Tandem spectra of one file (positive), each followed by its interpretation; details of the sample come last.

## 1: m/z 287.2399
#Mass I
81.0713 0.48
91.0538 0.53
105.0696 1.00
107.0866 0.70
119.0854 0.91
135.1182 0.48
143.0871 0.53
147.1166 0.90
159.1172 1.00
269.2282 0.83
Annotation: Best ion formula, uncertain: C20H31O+. tR 3.3 min.
Peaks:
- 81.0713 C6H9+
- 91.0538 C7H7+
- 105.0696 C8H9+
- 107.0866 C8H11+
- 119.0854 C9H11+
- 135.1182 C10H15+
- 143.0871 C11H11+
- 147.1166 C11H15+
- 159.1172 C12H15+
- 269.2282 C20H29+

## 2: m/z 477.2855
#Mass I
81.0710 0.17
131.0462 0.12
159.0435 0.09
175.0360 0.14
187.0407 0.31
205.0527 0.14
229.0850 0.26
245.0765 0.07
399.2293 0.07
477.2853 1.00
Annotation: Best ion formula, uncertain: C25H42NaO7+. This ion alone may not settle the call. tR 4.2 min.
Peaks:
- 81.0710 C6H9+
- 131.0462 C7H8NaO+
- 175.0360 C8H8NaO3+
- 187.0407 C11H7O3+
- 245.0765 C12H14NaO4+
- 477.2853 C25H42NaO7+ (precursor)

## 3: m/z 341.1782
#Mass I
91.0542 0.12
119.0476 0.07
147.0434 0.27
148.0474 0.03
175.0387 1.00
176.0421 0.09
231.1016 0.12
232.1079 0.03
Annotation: Best ion formula, uncertain: C21H25O4+. tR 3.8 min.
Peaks:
- 91.0542 C7H7+
- 119.0476 C8H7O+
- 147.0434 C9H7O2+
- 175.0387 C10H7O3+
- 231.1016 C14H15O3+

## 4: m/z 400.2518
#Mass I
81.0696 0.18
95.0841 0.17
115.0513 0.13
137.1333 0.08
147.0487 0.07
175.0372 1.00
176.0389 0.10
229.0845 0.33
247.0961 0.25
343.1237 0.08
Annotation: Best ion formula, uncertain: C24H34NO4+. tR 4.4 min.
Peaks:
- 81.0696 C6H9+
- 95.0841 C7H11+
- 137.1333 C10H17+
- 175.0372 C10H7O3+
- 229.0845 C14H13O3+
- 247.0961 C14H15O4+

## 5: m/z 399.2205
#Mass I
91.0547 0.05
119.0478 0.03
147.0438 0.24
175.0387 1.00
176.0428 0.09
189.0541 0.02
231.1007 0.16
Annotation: Best ion formula, uncertain: C24H31O5+. tR 4.0 min.
Peaks:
- 91.0547 C7H7+
- 147.0438 C9H7O2+
- 175.0387 C10H7O3+
- 231.1007 C14H15O3+

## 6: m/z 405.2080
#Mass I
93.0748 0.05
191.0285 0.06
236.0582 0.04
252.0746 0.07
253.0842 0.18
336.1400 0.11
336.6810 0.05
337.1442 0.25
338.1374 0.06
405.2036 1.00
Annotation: Best ion formula, uncertain: C24H30NaO4+. This ion alone may not settle the call. tR 3.9 min.

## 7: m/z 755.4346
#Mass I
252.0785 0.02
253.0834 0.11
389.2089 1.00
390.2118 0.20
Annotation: [2M+Na]+ of C24H30O3; probably O-geranylosthenol, CC(C)=CCCC(C)=CCOc1ccc2ccc(=O)oc2c1CC=C(C)C or a near isomer. This ion alone may not settle the call. tR 4.8 min.

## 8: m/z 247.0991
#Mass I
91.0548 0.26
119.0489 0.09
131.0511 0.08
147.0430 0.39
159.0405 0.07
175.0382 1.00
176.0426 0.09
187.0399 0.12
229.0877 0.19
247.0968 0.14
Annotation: Ion C14H15O4+, likely [M+H]+ of C14H14O4; structure open. Likely class: Coumarins and derivatives. tR 4.4 min.
Peaks:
- 91.0548 C7H7+
- 119.0489 C8H7O+
- 131.0511 C9H7O+
- 147.0430 C9H7O2+
- 175.0382 C10H7O3+
- 187.0399 C11H7O3+
- 229.0877 C14H13O3+
- 247.0968 C14H15O4+ (precursor)
Candidates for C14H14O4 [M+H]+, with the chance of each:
- CC1(C)Oc2ccc3ccc(=O)oc3c2CC1O 8%
- CC1(CO)CCc2c(ccc3ccc(=O)oc23)O1 5%
- none of these 87%

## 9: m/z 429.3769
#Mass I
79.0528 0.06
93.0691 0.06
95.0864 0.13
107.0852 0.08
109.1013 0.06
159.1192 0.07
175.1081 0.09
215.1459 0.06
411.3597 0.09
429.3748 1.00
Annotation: Best ion formula, uncertain: C29H49O2+. tR 5.4 min.
Peaks:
- 79.0528 C6H7+
- 93.0691 C7H9+
- 95.0864 C7H11+
- 107.0852 C8H11+
- 109.1013 C8H13+
- 411.3597 C29H47O+
- 429.3748 C29H49O2+ (precursor)

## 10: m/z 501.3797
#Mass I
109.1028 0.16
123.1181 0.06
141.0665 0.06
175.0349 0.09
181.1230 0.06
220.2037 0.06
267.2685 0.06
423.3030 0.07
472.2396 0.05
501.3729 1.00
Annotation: Best ion formula, uncertain: C26H54NaO7+. This ion alone may not settle the call. tR 4.6 min.
Peaks:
- 109.1028 C8H13+
- 123.1181 C9H15+
- 181.1230 C11H17O2+
- 267.2685 C18H35O+
- 501.3729 C26H54NaO7+ (precursor)

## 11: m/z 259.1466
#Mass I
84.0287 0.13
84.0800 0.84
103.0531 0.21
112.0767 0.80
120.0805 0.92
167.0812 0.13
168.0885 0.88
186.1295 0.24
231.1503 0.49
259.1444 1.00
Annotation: Ion C15H19N2O2+, likely [M+H]+ of C15H18N2O2; structure open. tR 2.4 min.
Peaks:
- 84.0800 C5H10N+
- 103.0531 C8H7+
- 112.0767 C6H10NO+
- 120.0805 C8H10N+
- 167.0812 C8H11N2O2+
- 186.1295 C13H16N+
- 231.1503 C14H19N2O+
- 259.1444 C15H19N2O2+ (precursor)
Candidates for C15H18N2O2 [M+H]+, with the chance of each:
- O=C1NC(Cc2ccccc2)C(=O)N2CCCCC12 30%
- 3-benzyl-6-(2-methylpropylidene)piperazine-2,5-dione, CC(C)C=C1NC(=O)C(Cc2ccccc2)NC1=O 5%
- none of these 65%

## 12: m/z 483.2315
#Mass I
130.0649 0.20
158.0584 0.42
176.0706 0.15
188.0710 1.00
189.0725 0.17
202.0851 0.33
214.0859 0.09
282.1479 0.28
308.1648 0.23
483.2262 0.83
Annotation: Ion C30H31N2O4+, likely [M+H]+ of C30H30N2O4; structure open. tR 3.8 min.
Peaks:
- 130.0649 C9H8N+
- 158.0584 C10H8NO+
- 176.0706 C10H10NO2+
- 188.0710 C11H10NO2+
- 202.0851 C12H12NO2+
- 214.0859 C13H12NO2+
- 282.1479 C18H20NO2+
- 308.1648 C20H22NO2+
- 483.2262 C30H31N2O4+ (precursor)
Candidates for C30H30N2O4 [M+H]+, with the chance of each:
- Cn1c(=O)c2c(c3ccccc31)OC1(C)CCC2C2C1c1c(c3ccccc3n(C)c1=O)OC2(C)C 6%
- CC1=CC2c3c(c4ccccc4n(C)c3=O)OC(c3c(O)c4ccccc4n(C)c3=O)C2C(C)(C)C1 5%
- paraensidimerin C, Cn1c(=O)c2c(c3ccccc31)OC1(C)CC2C2C(C1)c1c(c3ccccc3n(C)c1=O)OC2(C)C 4%
- none of these 85%

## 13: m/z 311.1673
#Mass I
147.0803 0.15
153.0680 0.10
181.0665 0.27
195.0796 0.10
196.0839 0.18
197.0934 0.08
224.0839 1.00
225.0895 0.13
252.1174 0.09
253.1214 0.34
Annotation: Best ion formula, uncertain: C20H23O3+. tR 2.8 min.
Peaks:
- 147.0803 C10H11O+
- 153.0680 C12H9+
- 181.0665 C13H9O+
- 195.0796 C14H11O+
- 253.1214 C17H17O2+

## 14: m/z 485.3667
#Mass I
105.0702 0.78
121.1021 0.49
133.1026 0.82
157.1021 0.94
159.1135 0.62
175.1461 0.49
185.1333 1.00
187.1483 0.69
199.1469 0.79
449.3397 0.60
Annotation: Best ion formula, uncertain: C31H49O4+. tR 4.7 min.
Peaks:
- 105.0702 C8H9+
- 121.1021 C9H13+
- 133.1026 C10H13+
- 157.1021 C12H13+
- 175.1461 C13H19+
- 185.1333 C14H17+
- 187.1483 C14H19+
- 199.1469 C15H19+
- 449.3397 C31H45O2+

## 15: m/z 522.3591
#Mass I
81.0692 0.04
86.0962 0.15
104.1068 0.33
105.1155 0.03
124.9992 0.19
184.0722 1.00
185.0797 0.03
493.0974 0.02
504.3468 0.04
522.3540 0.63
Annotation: Best ion formula, uncertain: C26H53NO7P+. A better scan would help confirm this. tR 3.9 min.
Peaks:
- 86.0962 C5H12N+
- 104.1068 C5H14NO+
- 124.9992 C2H6O4P+
- 184.0722 C5H15NO4P+
- 504.3468 C26H51NO6P+
- 522.3540 C26H53NO7P+ (precursor)

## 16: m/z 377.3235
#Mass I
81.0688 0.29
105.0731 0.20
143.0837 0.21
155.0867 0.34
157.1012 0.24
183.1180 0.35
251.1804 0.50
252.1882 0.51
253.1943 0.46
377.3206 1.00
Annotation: Best ion formula, uncertain: C28H41+. tR 5.7 min.
Peaks:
- 81.0688 C6H9+
- 143.0837 C11H11+
- 155.0867 C12H11+
- 157.1012 C12H13+
- 183.1180 C14H15+
- 251.1804 C19H23+
- 253.1943 C19H25+
- 377.3206 C28H41+ (precursor)
Candidates, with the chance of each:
- CC(C)C(C)C=CC(C)C1CC=C2C3=C(CCC21C)C1(C)CCC(O)CC1=CC3 as [M+H-H2O]+ 8%
- CC(C)C(C)C=CC(C)C1CCC2C3=CC=C4C=CCCC4(C)C3=CCC21C as [M+H]+ 7%
- none of these 85%

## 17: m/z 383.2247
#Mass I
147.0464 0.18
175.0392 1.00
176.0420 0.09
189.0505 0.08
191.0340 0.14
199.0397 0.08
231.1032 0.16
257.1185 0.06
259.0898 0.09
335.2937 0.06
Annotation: Best ion formula, uncertain: C24H31O4+. tR 4.4 min.
Peaks:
- 175.0392 C10H7O3+
- 191.0340 C10H7O4+
- 199.0397 C12H7O3+
- 231.1032 C14H15O3+
- 257.1185 C16H17O3+

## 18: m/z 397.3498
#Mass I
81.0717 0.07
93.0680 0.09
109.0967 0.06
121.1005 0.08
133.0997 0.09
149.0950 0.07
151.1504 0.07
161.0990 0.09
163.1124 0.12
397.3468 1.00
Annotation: Best ion formula, uncertain: C28H45O+. tR 6.1 min.
Peaks:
- 81.0717 C6H9+
- 93.0680 C7H9+
- 121.1005 C9H13+
- 133.0997 C10H13+
- 149.0950 C10H13O+
- 163.1124 C11H15O+
- 397.3468 C28H45O+ (precursor)
Candidates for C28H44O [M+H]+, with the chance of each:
- ergosta-5,7,24(28)-trien-3beta-ol, C=C(CCC(C)C1CCC2C3=CC=C4CC(O)CCC4(C)C3CCC21C)C(C)C 12%
- Vitamin D2, C=C1CCC(O)CC1=CC=C1CCCC2(C)C1CCC2C(C)C=CC(C)C(C)C 5%
- C#CC(C)CCCC(C)C1CCC2C3CC=C4CC(O)CCC4(C)C3CCC12C 3%
- none of these 80%

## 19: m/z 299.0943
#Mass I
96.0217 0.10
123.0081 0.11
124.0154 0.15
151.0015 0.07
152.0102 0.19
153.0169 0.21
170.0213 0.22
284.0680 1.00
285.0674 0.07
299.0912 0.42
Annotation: Best ion formula, uncertain: C17H15O5+. tR 3.0 min.
Peaks:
- 153.0169 C7H5O4+
- 299.0912 C17H15O5+ (precursor)

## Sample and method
MS platform: Maxis II HD Bruker q-TOF
Material: 2-(aminomethyl)-3-(1-hydroxypropyl)phenol
Run type: standard
Dataset: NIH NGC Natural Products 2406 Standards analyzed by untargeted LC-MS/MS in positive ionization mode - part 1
